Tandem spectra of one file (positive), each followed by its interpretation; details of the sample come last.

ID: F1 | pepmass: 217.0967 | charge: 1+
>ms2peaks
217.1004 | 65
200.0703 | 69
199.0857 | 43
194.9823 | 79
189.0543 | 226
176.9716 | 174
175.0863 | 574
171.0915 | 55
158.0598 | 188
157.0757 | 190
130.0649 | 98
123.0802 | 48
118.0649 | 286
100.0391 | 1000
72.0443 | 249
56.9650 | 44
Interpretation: Tentatively N-Acetyl-beta-oxotryptamine, CC(=O)NCC(=O)c1c[nH]c2ccccc12 (C12H12N2O2, [M+H]+). (p = 0.69). It comes off at 180 s.
Candidates for C12H12N2O2 [M+H]+, with the chance of each: N-Acetyl-beta-oxotryptamine, CC(=O)NCC(=O)c1c[nH]c2ccccc12 69% | N-[(1S)-1-(1H-indol-3-yl)-2-oxoethyl]acetamide, CC(=O)NC(C=O)c1c[nH]c2ccccc12 4% | none of these 27%
Annotated peaks: 72.0443 C3H6NO+ | 100.0391 C4H6NO2+ | 118.0649 C8H8N+ (C4H5NO2 lost) | 123.0802 C8H11O+ (C4H2N2O lost) | 130.0649 C9H8N+ (C3H5NO2 lost) | 157.0757 C10H9N2+ (C2H4O2 lost) | 158.0598 C10H8NO+ (C2H5NO lost) | 171.0915 C11H11N2+ (CH2O2 lost) | 175.0863 C10H11N2O+ (C2H2O lost) | 199.0857 C12H11N2O+ (H2O lost) | 200.0703 C12H10NO2+ (NH3 lost)

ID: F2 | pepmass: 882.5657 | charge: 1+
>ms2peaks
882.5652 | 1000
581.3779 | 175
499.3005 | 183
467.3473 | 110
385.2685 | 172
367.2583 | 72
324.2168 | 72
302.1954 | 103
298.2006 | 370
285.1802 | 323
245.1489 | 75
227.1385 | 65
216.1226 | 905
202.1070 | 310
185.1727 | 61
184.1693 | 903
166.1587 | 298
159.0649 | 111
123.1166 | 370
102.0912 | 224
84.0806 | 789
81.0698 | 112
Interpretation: Fragments with one fitting formula: 166.1587 C11H20N+, 159.0649 C7H11O4+, 123.1166 C9H15+, 102.0912 C5H12NO+, 84.0806 C5H10N+, 81.0698 C6H9+. Commonly read as 84.0806 (lysine or pipecolate immonium), though other structures fit. It comes off at 180 s.

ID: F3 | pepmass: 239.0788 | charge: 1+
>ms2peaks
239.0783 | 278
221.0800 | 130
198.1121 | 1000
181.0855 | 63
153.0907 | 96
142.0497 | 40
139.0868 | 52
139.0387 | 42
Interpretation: Tentative composition C12H12N2NaO2+. Another ion of the same compound would help confirm this. Much of the strong signal is not assigned to this ion. It comes off at 182 s.

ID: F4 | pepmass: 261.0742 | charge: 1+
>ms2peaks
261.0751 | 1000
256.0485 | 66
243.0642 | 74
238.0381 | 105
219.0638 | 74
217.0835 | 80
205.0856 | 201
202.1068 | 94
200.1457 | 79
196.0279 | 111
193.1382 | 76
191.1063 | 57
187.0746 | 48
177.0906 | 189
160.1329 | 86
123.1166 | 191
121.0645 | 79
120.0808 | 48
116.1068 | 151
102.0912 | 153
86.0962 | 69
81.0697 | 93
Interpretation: Mass differences fit H2O to 243.0642, C2H2O to 219.0638, CO2 to 217.0835, C2H2O3 to 187.0746. Fragments with one fitting formula: 121.0645 C8H9O+, 116.1068 C6H14NO+, 102.0912 C5H12NO+, 86.0962 C5H12N+, 81.0697 C6H9+. Commonly read as 86.0962 (leucine or isoleucine immonium), though other structures fit. It comes off at 183 s.

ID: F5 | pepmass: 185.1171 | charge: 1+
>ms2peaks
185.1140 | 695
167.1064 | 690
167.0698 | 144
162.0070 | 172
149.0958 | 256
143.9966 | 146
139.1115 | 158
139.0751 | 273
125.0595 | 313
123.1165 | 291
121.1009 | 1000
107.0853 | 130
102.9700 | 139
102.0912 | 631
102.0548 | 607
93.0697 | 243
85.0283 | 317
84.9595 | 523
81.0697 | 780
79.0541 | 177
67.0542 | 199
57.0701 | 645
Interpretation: Mass differences fit H2O to 167.1064, 2 H2O to 149.0958, CH2O2 to 139.1115, C2H6O to 139.0751. Fragments with one fitting formula: 139.1115 C9H15O+, 125.0595 C7H9O2+, 123.1165 C9H15+, 107.0853 C8H11+, 93.0697 C7H9+, 85.0283 C4H5O2+, 81.0697 C6H9+, 79.0541 C6H7+, 67.0542 C5H7+, 57.0701 C4H9+. It comes off at 184 s.

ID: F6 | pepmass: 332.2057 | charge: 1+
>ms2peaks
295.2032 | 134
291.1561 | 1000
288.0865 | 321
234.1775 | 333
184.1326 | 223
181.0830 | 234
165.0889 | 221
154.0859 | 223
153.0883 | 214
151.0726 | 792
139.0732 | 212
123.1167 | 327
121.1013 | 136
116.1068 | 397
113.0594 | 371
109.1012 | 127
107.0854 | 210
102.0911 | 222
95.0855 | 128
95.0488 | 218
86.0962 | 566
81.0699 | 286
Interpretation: Tentative composition C16H30NO6+. This scan alone may not settle the call. It comes off at 185 s.

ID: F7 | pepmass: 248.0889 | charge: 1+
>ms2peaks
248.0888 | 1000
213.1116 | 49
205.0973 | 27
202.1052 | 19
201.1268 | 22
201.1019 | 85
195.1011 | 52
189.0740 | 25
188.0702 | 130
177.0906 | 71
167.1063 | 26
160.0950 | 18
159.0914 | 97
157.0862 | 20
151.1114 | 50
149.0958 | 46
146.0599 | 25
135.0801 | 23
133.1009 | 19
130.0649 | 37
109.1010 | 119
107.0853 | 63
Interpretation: Tentative composition C11H15NNaO4+. (p = 0.56). It comes off at 187 s.
Annotated peaks: 107.0853 C8H11+ | 109.1010 C8H13+ | 130.0649 C9H8N+ | 133.1009 C10H13+ | 135.0801 C9H11O+ | 146.0599 C9H8NO+ | 149.0958 C10H13O+ (CH2NNaO3 lost) | 151.1114 C10H15O+ (CNNaO3 lost) | 157.0862 C8H13O3+ (C3H2NNaO lost) | 167.1063 C10H15O2+ (CNNaO2 lost) | 177.0906 C11H13O2+ (H2NNaO2 lost) | 188.0702 C11H10NO2+ (H5NaO2 lost) | 195.1011 C11H15O3+ (NNaO lost) | 248.0888 C11H15NNaO4+ precursor

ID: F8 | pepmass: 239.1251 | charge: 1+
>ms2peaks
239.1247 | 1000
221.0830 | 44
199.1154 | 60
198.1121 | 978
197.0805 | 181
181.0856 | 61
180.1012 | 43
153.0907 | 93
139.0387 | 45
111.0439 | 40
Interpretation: Composition C11H20NaO4+; not identified further. Another ion of the same compound would help confirm this. Much of the strong signal is not assigned to this ion. It comes off at 187 s.

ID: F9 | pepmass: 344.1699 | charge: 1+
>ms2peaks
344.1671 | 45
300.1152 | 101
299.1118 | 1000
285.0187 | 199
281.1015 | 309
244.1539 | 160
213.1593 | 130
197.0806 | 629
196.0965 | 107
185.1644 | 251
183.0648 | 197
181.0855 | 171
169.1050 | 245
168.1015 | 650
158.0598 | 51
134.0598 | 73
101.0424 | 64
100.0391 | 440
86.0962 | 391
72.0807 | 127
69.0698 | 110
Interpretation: Tentative composition C16H26NO7+. (p = 0.62). It comes off at 187 s.
Annotated peaks: 69.0698 C5H9+ | 158.0598 C10H8NO+ | 168.1015 C9H14NO2+ | 181.0855 C10H13O3+ | 183.0648 C9H11O4+ | 196.0965 C10H14NO3+ | 197.0806 C10H13O4+ | 244.1539 C12H22NO4+ | 281.1015 C14H17O6+ (C2H9NO lost) | 299.1118 C14H19O7+ (C2H7N lost) | 344.1671 C16H26NO7+ precursor

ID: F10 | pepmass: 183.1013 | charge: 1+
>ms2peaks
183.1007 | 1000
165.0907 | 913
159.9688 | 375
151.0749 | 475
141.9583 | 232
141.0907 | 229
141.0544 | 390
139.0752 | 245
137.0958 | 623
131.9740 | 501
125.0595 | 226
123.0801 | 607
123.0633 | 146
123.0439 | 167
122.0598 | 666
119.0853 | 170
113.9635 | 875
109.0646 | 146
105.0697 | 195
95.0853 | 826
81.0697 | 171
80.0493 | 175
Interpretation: Likely formula C10H14O3 ([M+H]+, ion C10H15O3+). (p = 0.74). It comes off at 187 s.
Annotated peaks: 81.0697 C6H9+ | 95.0853 C7H11+ (C3H4O3 lost) | 105.0697 C8H9+ (C2H6O3 lost) | 109.0646 C7H9O+ (C3H6O2 lost) | 119.0853 C9H11+ (CH2O2 + H2O lost) | 123.0439 C7H7O2+ (C3H8O lost) | 123.0801 C8H11O+ (C2H4O2 lost) | 125.0595 C7H9O2+ (C3H6O lost) | 137.0958 C9H13O+ (CH2O2 lost) | 139.0752 C8H11O2+ (C2H4O lost) | 141.0544 C7H9O3+ (C3H6 lost) | 141.0907 C8H13O2+ (C2H2O lost) | 151.0749 C9H11O2+ (CH4O lost) | 165.0907 C10H13O2+ (H2O lost) | 183.1007 C10H15O3+ precursor

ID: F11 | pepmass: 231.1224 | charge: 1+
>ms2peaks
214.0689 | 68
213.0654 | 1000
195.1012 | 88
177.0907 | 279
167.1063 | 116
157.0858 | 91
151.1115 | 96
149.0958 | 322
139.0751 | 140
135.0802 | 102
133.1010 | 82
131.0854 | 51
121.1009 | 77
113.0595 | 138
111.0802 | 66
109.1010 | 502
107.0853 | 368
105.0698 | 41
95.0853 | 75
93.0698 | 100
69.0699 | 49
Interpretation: Likely formula C11H18O5 ([M+H]+, ion C11H19O5+). (p = 0.90). It comes off at 187 s.
Annotated peaks: 69.0699 C5H9+ | 93.0698 C7H9+ | 95.0853 C7H11+ | 105.0698 C8H9+ | 107.0853 C8H11+ | 109.1010 C8H13+ | 111.0802 C7H11O+ | 113.0595 C6H9O2+ | 131.0854 C10H11+ | 133.1010 C10H13+ (CH6O5 lost) | 135.0802 C9H11O+ (C2H8O4 lost) | 139.0751 C8H11O2+ (C3H8O3 lost) | 149.0958 C10H13O+ (CH6O4 lost) | 151.1115 C10H15O+ (CH4O4 lost) | 157.0858 C8H13O3+ (C3H6O2 lost) | 167.1063 C10H15O2+ (CH2O2 + H2O lost) | 177.0907 C11H13O2+ (3 H2O lost) | 195.1012 C11H15O3+ (2 H2O lost)

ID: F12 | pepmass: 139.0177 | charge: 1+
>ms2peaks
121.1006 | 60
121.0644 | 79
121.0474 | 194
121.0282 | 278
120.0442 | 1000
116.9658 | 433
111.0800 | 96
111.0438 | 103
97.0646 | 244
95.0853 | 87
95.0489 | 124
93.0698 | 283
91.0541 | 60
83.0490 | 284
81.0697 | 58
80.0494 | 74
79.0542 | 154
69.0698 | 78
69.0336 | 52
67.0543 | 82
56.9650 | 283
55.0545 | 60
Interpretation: Fragments with one fitting formula: 55.0545 C4H7+. It comes off at 188 s.

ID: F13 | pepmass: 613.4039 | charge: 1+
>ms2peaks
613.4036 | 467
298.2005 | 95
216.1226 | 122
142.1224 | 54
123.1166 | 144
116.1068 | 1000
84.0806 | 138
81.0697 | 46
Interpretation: Tentative composition C32H57N2O9+. (p = 0.78). It comes off at 188 s.
Annotated peaks: 81.0697 C6H9+ | 84.0806 C5H10N+ | 116.1068 C6H14NO+ | 123.1166 C9H15+ | 142.1224 C8H16NO+ | 216.1226 C10H18NO4+ | 298.2005 C16H28NO4+ | 613.4036 C32H57N2O9+ precursor

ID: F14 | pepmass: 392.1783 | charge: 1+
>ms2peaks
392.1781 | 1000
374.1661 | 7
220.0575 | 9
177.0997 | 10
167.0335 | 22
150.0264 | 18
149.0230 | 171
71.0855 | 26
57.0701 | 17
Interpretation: Likely formula C17H27N3O6 ([M+Na]+, ion C17H27N3NaO6+). Another ion of the same compound would help confirm this. (p = 0.89). It comes off at 190 s.
Annotated peaks: 57.0701 C4H9+ | 71.0855 C5H11+ | 149.0230 C8H5O3+ | 167.0335 C8H7O4+ | 177.0997 C8H14N2NaO+ | 220.0575 C9H11NNaO4+ | 392.1781 C17H27N3NaO6+ precursor

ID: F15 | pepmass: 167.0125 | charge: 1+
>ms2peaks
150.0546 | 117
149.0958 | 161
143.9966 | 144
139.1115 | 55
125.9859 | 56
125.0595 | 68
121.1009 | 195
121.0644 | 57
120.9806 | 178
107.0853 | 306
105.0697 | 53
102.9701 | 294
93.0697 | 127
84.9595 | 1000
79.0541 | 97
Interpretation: Reads as inorganic or metal-containing ion. This scan alone may not settle the call. (p = 0.78). It comes off at 191 s.

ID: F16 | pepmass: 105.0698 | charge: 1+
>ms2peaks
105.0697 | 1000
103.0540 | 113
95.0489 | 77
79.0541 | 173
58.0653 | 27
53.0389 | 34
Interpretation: Composition C8H9+; not identified further. It comes off at 191 s.

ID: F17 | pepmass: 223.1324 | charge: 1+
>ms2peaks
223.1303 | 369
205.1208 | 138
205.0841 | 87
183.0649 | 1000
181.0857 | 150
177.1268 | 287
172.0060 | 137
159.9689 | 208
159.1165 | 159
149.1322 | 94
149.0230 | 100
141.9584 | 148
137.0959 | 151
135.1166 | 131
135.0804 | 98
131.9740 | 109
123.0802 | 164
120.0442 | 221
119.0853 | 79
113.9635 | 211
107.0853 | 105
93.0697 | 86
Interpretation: Likely formula C13H18O3 ([M+H]+, ion C13H19O3+). It comes off at 191 s.

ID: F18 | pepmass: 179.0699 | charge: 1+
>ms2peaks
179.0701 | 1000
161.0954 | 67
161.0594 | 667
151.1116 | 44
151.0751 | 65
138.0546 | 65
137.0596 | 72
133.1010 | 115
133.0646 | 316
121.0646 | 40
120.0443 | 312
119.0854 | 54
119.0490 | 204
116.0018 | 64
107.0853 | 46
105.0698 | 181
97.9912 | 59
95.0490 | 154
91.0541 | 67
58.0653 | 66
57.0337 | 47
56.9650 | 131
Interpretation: Likely formula C10H10O3 ([M+H]+, ion C10H11O3+). (p = 0.87). It comes off at 192 s.
Annotated peaks: 57.0337 C3H5O+ | 91.0541 C7H7+ (C3H4O3 lost) | 95.0490 C6H7O+ (C4H4O2 lost) | 105.0698 C8H9+ (C2H2O3 lost) | 107.0853 C8H11+ (C2O3 lost) | 119.0490 C8H7O+ (C2H4O2 lost) | 121.0646 C8H9O+ (C2H2O2 lost) | 133.0646 C9H9O+ (CH2O2 lost) | 137.0596 C8H9O2+ (C2H2O lost) | 151.0751 C9H11O2+ (CO lost) | 161.0594 C10H9O2+ (H2O lost) | 179.0701 C10H11O3+ precursor

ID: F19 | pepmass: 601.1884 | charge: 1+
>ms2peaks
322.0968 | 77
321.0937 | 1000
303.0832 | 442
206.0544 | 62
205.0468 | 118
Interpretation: Likely formula C28H34O13 ([M+Na]+, ion C28H34NaO13+). (p = 0.76). It comes off at 193 s.
Annotated peaks: 205.0468 C9H10NaO4+ | 303.0832 C14H16NaO6+ | 321.0937 C14H18NaO7+

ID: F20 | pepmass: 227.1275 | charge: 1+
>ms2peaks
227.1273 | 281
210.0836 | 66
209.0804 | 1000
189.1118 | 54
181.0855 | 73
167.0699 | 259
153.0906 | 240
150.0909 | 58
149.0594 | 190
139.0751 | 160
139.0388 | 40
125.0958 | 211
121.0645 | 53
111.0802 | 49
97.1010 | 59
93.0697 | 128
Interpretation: Composition C12H19O4+; not identified further. (p = 0.98). It comes off at 194 s.
Annotated peaks: 93.0697 C7H9+ | 97.1010 C7H13+ | 111.0802 C7H11O+ | 121.0645 C8H9O+ | 125.0958 C8H13O+ | 139.0388 C7H7O3+ (C5H12O lost) | 139.0751 C8H11O2+ (C4H8O2 lost) | 149.0594 C9H9O2+ (C3H10O2 lost) | 153.0906 C9H13O2+ (C3H6O2 lost) | 167.0699 C9H11O3+ (C3H8O lost) | 181.0855 C10H13O3+ (C2H6O lost) | 189.1118 C9H17O4+ (C3H2 lost) | 227.1273 C12H19O4+ precursor

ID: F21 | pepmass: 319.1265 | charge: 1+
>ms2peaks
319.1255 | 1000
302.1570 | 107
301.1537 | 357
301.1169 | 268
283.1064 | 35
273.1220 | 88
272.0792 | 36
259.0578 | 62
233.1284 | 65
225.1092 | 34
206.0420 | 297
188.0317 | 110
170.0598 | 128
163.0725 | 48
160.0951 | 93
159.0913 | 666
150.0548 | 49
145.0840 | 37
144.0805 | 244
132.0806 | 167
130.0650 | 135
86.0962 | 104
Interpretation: Likely formula C14H20N2O5 ([M+Na]+, ion C14H20N2NaO5+). This scan alone may not settle the call. (p = 0.71). It comes off at 194 s.
Annotated peaks: 86.0962 C5H12N+ | 130.0650 C9H8N+ | 132.0806 C9H10N+ | 144.0805 C10H10N+ | 150.0548 C8H8NO2+ | 159.0913 C10H11N2+ | 163.0725 C8H12NaO2+ | 170.0598 C11H8NO+ | 188.0317 C8H7NNaO3+ | 206.0420 C8H9NNaO4+ | 225.1092 C10H18NaO4+ (C4H2N2O lost) | 233.1284 C13H17N2O2+ (CH3NaO3 lost) | 259.0578 C12H12NaO5+ (C2H8N2 lost) | 319.1255 C14H20N2NaO5+ precursor

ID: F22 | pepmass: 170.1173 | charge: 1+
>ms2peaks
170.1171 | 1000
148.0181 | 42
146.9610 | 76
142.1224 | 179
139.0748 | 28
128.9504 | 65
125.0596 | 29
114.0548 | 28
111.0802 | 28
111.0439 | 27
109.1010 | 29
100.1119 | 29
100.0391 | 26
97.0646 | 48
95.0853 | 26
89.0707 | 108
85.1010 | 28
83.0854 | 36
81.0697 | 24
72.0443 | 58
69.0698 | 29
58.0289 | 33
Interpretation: Likely formula C9H15NO2 ([M+H]+, ion C9H16NO2+). (p = 0.89). It comes off at 194 s.
Annotated peaks: 58.0289 C2H4NO+ | 69.0698 C5H9+ | 72.0443 C3H6NO+ (C6H10O lost) | 81.0697 C6H9+ (C3H7NO2 lost) | 83.0854 C6H11+ (C3H5NO2 lost) | 85.1010 C6H13+ (C3H3NO2 lost) | 95.0853 C7H11+ (C2H5NO2 lost) | 97.0646 C6H9O+ (C3H7NO lost) | 100.0391 C4H6NO2+ (C5H10 lost) | 100.1119 C6H14N+ (C3H2O2 lost) | 109.1010 C8H13+ (CH3NO2 lost) | 111.0439 C6H7O2+ (C3H9N lost) | 111.0802 C7H11O+ (C2H5NO lost) | 114.0548 C5H8NO2+ (C4H8 lost) | 125.0596 C7H9O2+ (C2H7N lost) | 139.0748 C8H11O2+ (CH5N lost) | 142.1224 C8H16NO+ (CO lost) | 170.1171 C9H16NO2+ precursor

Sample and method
Organism: Alternaria
Acquired on: Q Exactive
Run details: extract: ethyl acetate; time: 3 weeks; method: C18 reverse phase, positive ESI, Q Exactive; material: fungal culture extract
Title: Chemical and Genetic Fungal Diversity
Accession: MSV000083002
